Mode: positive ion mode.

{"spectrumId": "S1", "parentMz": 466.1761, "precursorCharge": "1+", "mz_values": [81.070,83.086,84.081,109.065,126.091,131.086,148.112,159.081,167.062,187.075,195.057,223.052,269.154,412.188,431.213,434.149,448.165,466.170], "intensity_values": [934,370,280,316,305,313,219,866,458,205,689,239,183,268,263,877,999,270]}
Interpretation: Precursor loses H2O to 448.165. Low-mass fragments fit 148.112 C10H14N+, 131.086 C10H11+, 126.091 C7H12NO+, 109.065 C7H9O+, 84.081 C5H10N+, 83.086 C6H11+, 81.070 C6H9+. Often a marker: 84.081 (lysine or pipecolate immonium); isomers are possible. No formula scored well. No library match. RT 7.2 min.

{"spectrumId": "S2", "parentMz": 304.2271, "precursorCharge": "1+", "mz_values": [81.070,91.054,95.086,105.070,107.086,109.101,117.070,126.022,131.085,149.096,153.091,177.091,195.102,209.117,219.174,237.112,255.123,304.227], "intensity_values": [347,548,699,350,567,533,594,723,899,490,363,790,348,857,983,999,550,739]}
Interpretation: Tentative composition C19H30NO2+. RT 7.6 min.
Peaks: 304.227: C19H30NO2+ (precursor); 219.174: C15H23O+ loss of C4H7NO; 177.091: C11H13O2+ loss of C8H17N; 153.091: C9H13O2+ loss of C10H17N; 149.096: C10H13O+ loss of C9H17NO; 131.085: C10H11+ loss of C9H19NO2; 117.070: C9H9+ loss of C10H21NO2; 109.101: C8H13+ loss of C11H17NO2; 107.086: C8H11+ loss of C11H19NO2; 105.070: C8H9+ loss of C11H21NO2; 95.086: C7H11+; 91.054: C7H7+; 81.070: C6H9+

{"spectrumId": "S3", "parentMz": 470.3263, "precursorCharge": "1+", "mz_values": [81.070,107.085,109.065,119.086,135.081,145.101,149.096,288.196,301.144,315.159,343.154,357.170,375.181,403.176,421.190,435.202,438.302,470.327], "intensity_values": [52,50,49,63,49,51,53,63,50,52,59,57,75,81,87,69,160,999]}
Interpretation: Tentative composition C29H44NO4+. RT 8.0 min.
Peaks: 470.327: C29H44NO4+ (precursor); 438.302: C28H40NO3+ loss of CH4O; 315.159: C19H23O4+ loss of C10H21N; 301.144: C18H21O4+ loss of C11H23N; 288.196: C18H26NO2+ loss of C11H18O2; 149.096: C10H13O+; 145.101: C11H13+; 135.081: C9H11O+; 119.086: C9H11+; 109.065: C7H9O+; 107.085: C8H11+; 81.070: C6H9+

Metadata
Source given for the study: Ocean Environmental Samples
Acquired on: Q Exactive
Method: Q Exactive LC-MS
Project: 220420 PlumesBlooms EnvMetabOrbi
MassIVE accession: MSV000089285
